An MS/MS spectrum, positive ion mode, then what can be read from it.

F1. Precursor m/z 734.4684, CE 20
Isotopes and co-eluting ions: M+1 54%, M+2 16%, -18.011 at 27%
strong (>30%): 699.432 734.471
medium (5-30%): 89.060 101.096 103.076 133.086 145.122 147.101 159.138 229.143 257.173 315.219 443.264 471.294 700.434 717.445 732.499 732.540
Precursor loses NH3 to 717.445, H2O + NH3 to 699.432. Small ions: 89.060 C4H9O2+. Often a marker: 89.060 (polyethylene glycol unit); isomers are possible. Candidate ion formulas, none certain: C37H68NO13+, score 0.28. It comes off at 1.8 min.

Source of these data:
Source: Homo sapiens
Instrument: Bruker Impact II QqTOF
Clinical group: compensated NAFLD-related cirrhosis
Material: serum
Method: HILIC; SeQuant ZIC-pHILIC Column; Bruker Impact II QqTOF
This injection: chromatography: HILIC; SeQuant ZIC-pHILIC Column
Dataset: Cirrhosis-related metabolomics study
Repository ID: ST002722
